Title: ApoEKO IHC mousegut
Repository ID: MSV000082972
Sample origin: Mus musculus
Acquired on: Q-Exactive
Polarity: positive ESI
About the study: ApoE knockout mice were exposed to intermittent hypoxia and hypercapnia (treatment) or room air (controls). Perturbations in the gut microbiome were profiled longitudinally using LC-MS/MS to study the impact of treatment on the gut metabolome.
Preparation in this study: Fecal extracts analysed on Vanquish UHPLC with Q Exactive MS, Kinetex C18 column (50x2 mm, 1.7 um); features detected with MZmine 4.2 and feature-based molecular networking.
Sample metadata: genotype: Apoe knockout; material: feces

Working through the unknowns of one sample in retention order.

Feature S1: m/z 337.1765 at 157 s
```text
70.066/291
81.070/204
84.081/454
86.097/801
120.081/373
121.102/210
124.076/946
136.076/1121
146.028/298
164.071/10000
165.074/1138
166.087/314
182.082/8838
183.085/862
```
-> Likely formula C17H24N2O5 ([M+H]+, ion C17H25N2O5+). This scan alone may not settle the call. Estimated probability 0.80.
Annotated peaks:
  84.081 = C5H10N+
  86.097 = C5H12N+
  124.076 = C7H10NO+
  136.076 = C8H10NO+
  164.071 = C9H10NO2+
  182.082 = C9H12NO3+

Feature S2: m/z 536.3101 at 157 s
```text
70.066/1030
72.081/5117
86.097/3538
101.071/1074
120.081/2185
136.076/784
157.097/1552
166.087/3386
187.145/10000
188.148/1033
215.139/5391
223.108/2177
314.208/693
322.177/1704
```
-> Likely formula C26H41N5O7 ([M+H]+, ion C26H42N5O7+). Estimated probability 0.74.
Annotated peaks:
  70.066 = C4H8N+
  72.081 = C4H10N+
  86.097 = C5H12N+
  101.071 = C4H9N2O+
  120.081 = C8H10N+
  136.076 = C8H10NO+
  157.097 = C7H13N2O2+
  166.087 = C9H12NO2+
  187.145 = C9H19N2O2+
  215.139 = C10H19N2O3+
  223.108 = C11H15N2O3+
  314.208 = C15H28N3O4+
  322.177 = C16H24N3O4+

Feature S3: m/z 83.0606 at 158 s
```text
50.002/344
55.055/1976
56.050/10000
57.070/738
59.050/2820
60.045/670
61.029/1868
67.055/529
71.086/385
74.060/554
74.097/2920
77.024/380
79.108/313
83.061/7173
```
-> [M+H]+ of C4H6N2; best candidate, uncertain: Fomepizole, Cc1cn[nH]c1. Estimated probability 0.62.
Candidates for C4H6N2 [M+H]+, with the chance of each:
  Fomepizole, Cc1cn[nH]c1 (62%)
  4-methylimidazole, Cc1cnc[nH]1 (6%)
  none of these (32%)
Annotated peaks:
  56.050 = C3H6N+ loss of HCN
  83.061 = C4H7N2+ precursor

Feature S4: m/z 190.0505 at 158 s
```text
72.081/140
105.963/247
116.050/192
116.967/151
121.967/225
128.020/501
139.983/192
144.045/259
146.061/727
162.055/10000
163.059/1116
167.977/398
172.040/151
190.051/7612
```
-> [M+H]+ of C10H7NO3; best candidate, uncertain: Kynurenic acid, O=C(O)c1cc(=O)c2ccccc2[nH]1. Likely class: Quinolines and derivatives. Estimated probability 0.54.
Candidates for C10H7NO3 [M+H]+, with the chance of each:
  Kynurenic acid, O=C(O)c1cc(=O)c2ccccc2[nH]1 (54%)
  8-hydroxy-2-quinolinecarboxylic acid, O=C(O)c1ccc2cccc(O)c2n1 (5%)
  none of these (41%)
Annotated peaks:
  146.061 = C9H8NO+ loss of CO2
  162.055 = C9H8NO2+ loss of CO
  190.051 = C10H8NO3+ precursor

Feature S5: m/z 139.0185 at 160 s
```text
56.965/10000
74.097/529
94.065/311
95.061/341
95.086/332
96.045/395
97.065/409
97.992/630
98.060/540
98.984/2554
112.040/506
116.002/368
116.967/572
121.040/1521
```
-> Likely inorganic or metal-containing ion. This scan alone may not settle the call. Estimated probability 0.76.

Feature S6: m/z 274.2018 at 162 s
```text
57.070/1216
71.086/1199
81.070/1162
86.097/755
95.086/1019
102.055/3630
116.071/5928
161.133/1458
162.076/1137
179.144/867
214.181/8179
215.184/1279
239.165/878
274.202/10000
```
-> Likely formula C14H27NO4 ([M+H]+, ion C14H28NO4+). Likely class: Carboxylic acids and derivatives. Estimated probability 0.84.
Annotated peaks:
  57.070 = C4H9+
  71.086 = C5H11+
  81.070 = C6H9+
  86.097 = C5H12N+
  95.086 = C7H11+
  102.055 = C4H8NO2+
  116.071 = C5H10NO2+
  161.133 = C12H17+
  162.076 = C6H12NO4+
  179.144 = C12H19O+ loss of C2H9NO3
  214.181 = C12H24NO2+ loss of C2H4O2
  239.165 = C14H23O3+ loss of H2O + NH3
  274.202 = C14H28NO4+ precursor

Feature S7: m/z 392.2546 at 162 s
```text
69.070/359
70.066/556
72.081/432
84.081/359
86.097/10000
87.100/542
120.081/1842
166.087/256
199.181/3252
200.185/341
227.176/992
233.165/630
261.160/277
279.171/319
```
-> Tentatively Leu-Leu-Phe, CC(C)CC(N)C(=O)NC(CC(C)C)C(=O)NC(Cc1ccccc1)C(=O)O or a related isomer (C21H33N3O4, [M+H]+). Estimated probability 0.52.
Candidates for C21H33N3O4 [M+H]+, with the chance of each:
  Leu-Leu-Phe, CC(C)CC(N)C(=O)NC(CC(C)C)C(=O)NC(Cc1ccccc1)C(=O)O (21%)
  Ile-Leu-Phe, CCC(C)C(N)C(=O)NC(CC(C)C)C(=O)NC(Cc1ccccc1)C(=O)O (5%)
  Leu-Ile-Phe, CCC(C)C(NC(=O)C(N)CC(C)C)C(=O)NC(Cc1ccccc1)C(=O)O (5%)
  Ile-Ile-Phe, CCC(C)C(N)C(=O)NC(C(=O)NC(Cc1ccccc1)C(=O)O)C(C)CC (4%)
  none of these (65%)
Annotated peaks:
  70.066 = C4H8N+
  72.081 = C4H10N+
  86.097 = C5H12N+
  120.081 = C8H10N+
  199.181 = C11H23N2O+
  227.176 = C12H23N2O2+
  233.165 = C14H21N2O+

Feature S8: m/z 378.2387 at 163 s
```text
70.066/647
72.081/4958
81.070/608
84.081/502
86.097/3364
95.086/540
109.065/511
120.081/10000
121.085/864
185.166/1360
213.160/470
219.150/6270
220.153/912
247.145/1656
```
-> Tentatively Phe-Leu-Val, CC(C)CC(NC(=O)C(N)Cc1ccccc1)C(=O)NC(C(=O)O)C(C)C or a related isomer (C20H31N3O4, [M+H]+). Estimated probability 0.52.
Annotated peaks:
  70.066 = C4H8N+
  72.081 = C4H10N+
  81.070 = C6H9+
  84.081 = C5H10N+
  86.097 = C5H12N+
  95.086 = C7H11+
  109.065 = C7H9O+
  120.081 = C8H10N+
  185.166 = C10H21N2O+
  213.160 = C11H21N2O2+
  219.150 = C13H19N2O+
  247.145 = C14H19N2O2+

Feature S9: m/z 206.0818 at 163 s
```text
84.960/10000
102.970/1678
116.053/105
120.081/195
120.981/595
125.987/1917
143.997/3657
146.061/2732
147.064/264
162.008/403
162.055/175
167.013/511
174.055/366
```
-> Probably not a sample metabolite as such: calcium adduct ion, CaC5H16N3O3+. Estimated probability 0.82.

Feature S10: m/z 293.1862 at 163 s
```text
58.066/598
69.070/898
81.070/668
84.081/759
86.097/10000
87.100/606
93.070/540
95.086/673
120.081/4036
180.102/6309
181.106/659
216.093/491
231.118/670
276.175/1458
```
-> Tentatively COC(=O)C(Cc1ccccc1)NC(=O)C(N)CC(C)C or a related isomer (C16H24N2O3, [M+H]+). Estimated probability 0.65.
Candidates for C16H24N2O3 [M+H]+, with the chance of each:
  COC(=O)C(Cc1ccccc1)NC(=O)C(N)CC(C)C (65%)
  none of these (35%)
Annotated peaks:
  58.066 = C3H8N+
  69.070 = C5H9+
  81.070 = C6H9+
  84.081 = C5H10N+
  86.097 = C5H12N+
  93.070 = C7H9+
  95.086 = C7H11+
  120.081 = C8H10N+
  180.102 = C10H14NO2+

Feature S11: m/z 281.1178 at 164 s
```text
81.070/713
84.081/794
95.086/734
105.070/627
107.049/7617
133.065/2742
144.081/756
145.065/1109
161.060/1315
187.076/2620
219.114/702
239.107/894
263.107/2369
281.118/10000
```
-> Mass differences fit H2O to 263.107, C2H2O to 239.107. Low-mass fragments fit 144.081 C10H10N+, 107.049 C7H7O+, 105.070 C8H9+, 95.086 C7H11+, 84.081 C5H10N+, 81.070 C6H9+. No formula scored well. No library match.

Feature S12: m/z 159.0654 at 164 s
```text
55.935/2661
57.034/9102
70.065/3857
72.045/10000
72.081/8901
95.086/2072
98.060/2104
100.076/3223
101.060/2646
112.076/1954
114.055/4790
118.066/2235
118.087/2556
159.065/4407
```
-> Low-mass fragments fit 114.055 C5H8NO2+, 101.060 C5H9O2+, 98.060 C5H8NO+, 57.034 C3H5O+. No formula scored well. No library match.

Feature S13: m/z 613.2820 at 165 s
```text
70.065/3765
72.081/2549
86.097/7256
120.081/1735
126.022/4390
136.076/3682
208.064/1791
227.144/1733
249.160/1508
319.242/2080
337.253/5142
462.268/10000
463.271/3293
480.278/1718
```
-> Ion formula C26H49N2O10S2+; adduct and structure open. Estimated probability 0.91.
Annotated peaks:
  70.065 = C4H8N+
  72.081 = C4H10N+
  86.097 = C5H12N+
  120.081 = C8H10N+
  126.022 = C2H8NO3S+
  136.076 = C8H10NO+
  208.064 = C7H14NO4S+
  227.144 = C16H19O+
  249.160 = C14H21N2O2+

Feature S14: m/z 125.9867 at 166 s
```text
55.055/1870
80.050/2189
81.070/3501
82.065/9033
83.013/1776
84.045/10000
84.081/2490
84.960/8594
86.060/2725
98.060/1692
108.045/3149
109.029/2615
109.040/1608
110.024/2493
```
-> No formula scored well. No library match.

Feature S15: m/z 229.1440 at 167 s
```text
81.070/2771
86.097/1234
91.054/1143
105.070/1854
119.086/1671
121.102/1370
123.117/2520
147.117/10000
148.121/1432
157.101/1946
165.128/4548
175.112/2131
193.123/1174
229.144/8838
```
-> Mass differences fit 2 H2O to 193.123, 3 H2O to 175.112, CH2O2 + H2O to 165.128. Low-mass fragments fit 165.128 C11H17O+, 123.117 C9H15+, 121.102 C9H13+, 86.097 C5H12N+, 81.070 C6H9+. No formula scored well. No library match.

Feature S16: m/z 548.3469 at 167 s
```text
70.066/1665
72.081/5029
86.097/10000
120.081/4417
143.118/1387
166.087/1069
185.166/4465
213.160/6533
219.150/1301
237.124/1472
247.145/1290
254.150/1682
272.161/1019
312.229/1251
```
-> Likely formula C28H45N5O6 ([M+H]+, ion C28H46N5O6+). Estimated probability 0.85.
Annotated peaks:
  70.066 = C4H8N+
  72.081 = C4H10N+
  86.097 = C5H12N+
  120.081 = C8H10N+
  143.118 = C7H15N2O+
  166.087 = C9H12NO2+
  185.166 = C10H21N2O+
  213.160 = C11H21N2O2+
  219.150 = C13H19N2O+
  237.124 = C12H17N2O3+
  247.145 = C14H19N2O2+
  254.150 = C12H20N3O3+
  272.161 = C12H22N3O4+
  312.229 = C16H30N3O3+

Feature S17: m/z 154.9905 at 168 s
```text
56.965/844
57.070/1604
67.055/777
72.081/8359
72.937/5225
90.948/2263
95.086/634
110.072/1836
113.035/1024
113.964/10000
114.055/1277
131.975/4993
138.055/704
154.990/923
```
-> Probably not a sample metabolite as such: iron adduct ion, FeC4H7N2O+. Estimated probability 0.94.

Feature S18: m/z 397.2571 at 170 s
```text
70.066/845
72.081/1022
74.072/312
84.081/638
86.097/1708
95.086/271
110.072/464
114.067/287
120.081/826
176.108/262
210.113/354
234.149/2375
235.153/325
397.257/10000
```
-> Low-mass fragments fit 120.081 C8H10N+, 114.067 C4H8N3O+, 110.072 C5H8N3+, 95.086 C7H11+, 86.097 C5H12N+, 84.081 C5H10N+, 74.072 C2H8N3+, 72.081 C4H10N+, 70.066 C4H8N+. Often a marker: 120.081 (phenylalanine immonium), 110.072 (histidine immonium), 86.097 (leucine or isoleucine immonium); isomers are possible. Tentative formulas, best first: C18H33N6O4+, score 0.32. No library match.

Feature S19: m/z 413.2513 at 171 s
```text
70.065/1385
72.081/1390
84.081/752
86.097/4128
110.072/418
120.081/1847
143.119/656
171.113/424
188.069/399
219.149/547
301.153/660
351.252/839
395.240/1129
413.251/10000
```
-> Mass differences fit H2O to 395.240. Low-mass fragments fit 143.119 C7H15N2O+, 120.081 C8H10N+, 110.072 C5H8N3+, 86.097 C5H12N+, 84.081 C5H10N+, 72.081 C4H10N+, 70.065 C4H8N+. Often a marker: 120.081 (phenylalanine immonium), 86.097 (leucine or isoleucine immonium), 84.081 (lysine or pipecolate immonium); isomers are possible. Tentative formulas, best first: C18H33N6O5+, score 0.46. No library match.

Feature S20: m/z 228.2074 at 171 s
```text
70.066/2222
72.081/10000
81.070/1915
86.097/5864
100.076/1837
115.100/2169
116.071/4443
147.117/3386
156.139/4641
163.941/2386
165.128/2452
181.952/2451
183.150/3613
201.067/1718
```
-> Ion formula probably C12H26N3O+. This spectrum alone may not be enough to confirm it. Estimated probability 0.80.
Annotated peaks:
  70.066 = C4H8N+
  72.081 = C4H10N+
  81.070 = C6H9+
  86.097 = C5H12N+
  100.076 = C5H10NO+
  156.139 = C9H18NO+ loss of C3H8N2
  183.150 = C10H19N2O+ loss of C2H7N

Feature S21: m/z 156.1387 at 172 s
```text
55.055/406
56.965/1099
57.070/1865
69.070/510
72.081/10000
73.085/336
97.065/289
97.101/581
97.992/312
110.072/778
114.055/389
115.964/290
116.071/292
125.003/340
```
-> Likely formula C9H17NO ([M+H]+, ion C9H18NO+). Estimated probability 0.71.
Candidates, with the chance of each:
  Imagabalin, CCCC(C)CC(N)CC(=O)O as [M+H-H2O]+ (8%)
  5-amino-2,6-dimethylhept-2-en-4-one, CC(C)=CC(=O)C(N)C(C)C as [M+H]+ (5%)
  none of these (87%)
Annotated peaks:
  55.055 = C4H7+
  57.070 = C4H9+ loss of C5H9NO
  69.070 = C5H9+ loss of C4H9NO
  72.081 = C4H10N+ loss of C5H8O
  97.101 = C7H13+ loss of C2H5NO

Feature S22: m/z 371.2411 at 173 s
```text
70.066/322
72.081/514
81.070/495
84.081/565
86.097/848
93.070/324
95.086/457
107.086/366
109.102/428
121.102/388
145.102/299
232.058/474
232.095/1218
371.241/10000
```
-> Low-mass fragments fit 145.102 C11H13+, 121.102 C9H13+, 109.102 C8H13+, 107.086 C8H11+, 95.086 C7H11+, 93.070 C7H9+, 86.097 C5H12N+, 84.081 C5H10N+, 81.070 C6H9+, 72.081 C4H10N+, 70.066 C4H8N+. Often a marker: 86.097 (leucine or isoleucine immonium), 84.081 (lysine or pipecolate immonium), 70.066 (proline immonium); isomers are possible. No formula scored well. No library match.

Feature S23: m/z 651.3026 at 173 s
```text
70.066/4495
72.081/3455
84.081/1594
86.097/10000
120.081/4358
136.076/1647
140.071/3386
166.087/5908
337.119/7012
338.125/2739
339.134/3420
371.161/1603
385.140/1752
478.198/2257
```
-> Likely formula C34H42N4O9 ([M+H]+, ion C34H43N4O9+). Estimated probability 0.83.
Annotated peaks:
  70.066 = C4H8N+
  72.081 = C4H10N+
  84.081 = C5H10N+
  86.097 = C5H12N+
  120.081 = C8H10N+
  136.076 = C8H10NO+
  140.071 = C7H10NO2+
  166.087 = C9H12NO2+
  337.119 = C19H17N2O4+
  339.134 = C19H19N2O4+
  371.161 = C20H23N2O5+
  385.140 = C20H21N2O6+
  478.198 = C26H28N3O6+

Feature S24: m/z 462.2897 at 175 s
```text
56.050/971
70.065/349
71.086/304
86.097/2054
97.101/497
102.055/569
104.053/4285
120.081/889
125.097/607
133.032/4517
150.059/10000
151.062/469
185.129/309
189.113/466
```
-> Ion formula probably C23H44NO6S+. This scan alone may not settle the call. Estimated probability 0.70.
Annotated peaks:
  56.050 = C3H6N+
  86.097 = C5H12N+
  97.101 = C7H13+
  102.055 = C4H8NO2+
  104.053 = C4H10NS+
  120.081 = C8H10N+
  125.097 = C8H13O+
  133.032 = C5H9O2S+
  150.059 = C5H12NO2S+
  189.113 = C9H17O4+

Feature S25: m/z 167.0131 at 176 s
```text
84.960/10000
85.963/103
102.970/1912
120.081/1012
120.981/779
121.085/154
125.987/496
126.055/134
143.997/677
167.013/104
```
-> Probably not a sample metabolite as such: calcium adduct ion, CaC5H7N2O2+. Estimated probability 0.86.

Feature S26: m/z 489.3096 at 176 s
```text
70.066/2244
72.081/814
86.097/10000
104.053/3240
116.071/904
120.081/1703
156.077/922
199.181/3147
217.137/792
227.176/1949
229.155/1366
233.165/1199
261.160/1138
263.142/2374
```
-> Ion formula probably C26H41N4O5+. Likely class: Polypeptides. This scan alone may not settle the call. Estimated probability 0.85.
Annotated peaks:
  70.066 = C4H8N+
  72.081 = C4H10N+
  86.097 = C5H12N+
  116.071 = C5H10NO2+
  120.081 = C8H10N+
  156.077 = C6H10N3O2+
  199.181 = C11H23N2O+
  227.176 = C12H23N2O2+
  229.155 = C11H21N2O3+
  233.165 = C14H21N2O+
  261.160 = C15H21N2O2+
  263.142 = C17H17N3+•

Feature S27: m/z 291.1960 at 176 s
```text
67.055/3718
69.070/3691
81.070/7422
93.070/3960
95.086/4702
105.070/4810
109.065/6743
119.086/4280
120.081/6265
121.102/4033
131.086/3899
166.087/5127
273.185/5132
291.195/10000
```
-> Mass differences fit H2O to 273.185. Low-mass fragments fit 131.086 C10H11+, 121.102 C9H13+, 119.086 C9H11+, 109.065 C7H9O+, 105.070 C8H9+, 95.086 C7H11+, 93.070 C7H9+, 81.070 C6H9+, 69.070 C5H9+, 67.055 C5H7+. No formula scored well. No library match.

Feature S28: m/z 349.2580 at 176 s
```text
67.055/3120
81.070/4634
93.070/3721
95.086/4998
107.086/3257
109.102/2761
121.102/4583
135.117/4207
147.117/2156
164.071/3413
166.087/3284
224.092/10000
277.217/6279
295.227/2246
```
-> Mass differences fit 3 H2O to 295.227. Low-mass fragments fit 147.117 C11H15+, 135.117 C10H15+, 121.102 C9H13+, 109.102 C8H13+, 107.086 C8H11+, 95.086 C7H11+, 93.070 C7H9+, 81.070 C6H9+, 67.055 C5H7+. No formula scored well. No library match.

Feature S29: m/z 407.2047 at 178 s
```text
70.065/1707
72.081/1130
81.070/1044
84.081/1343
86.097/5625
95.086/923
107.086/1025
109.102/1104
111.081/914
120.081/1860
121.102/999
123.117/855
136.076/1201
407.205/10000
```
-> Low-mass fragments fit 136.076 C8H10NO+, 123.117 C9H15+, 121.102 C9H13+, 120.081 C8H10N+, 111.081 C7H11O+, 109.102 C8H13+, 107.086 C8H11+, 95.086 C7H11+, 86.097 C5H12N+, 84.081 C5H10N+, 81.070 C6H9+, 72.081 C4H10N+, 70.065 C4H8N+. Often a marker: 136.076 (tyrosine immonium), 120.081 (phenylalanine immonium), 86.097 (leucine or isoleucine immonium); isomers are possible. No formula scored well. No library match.
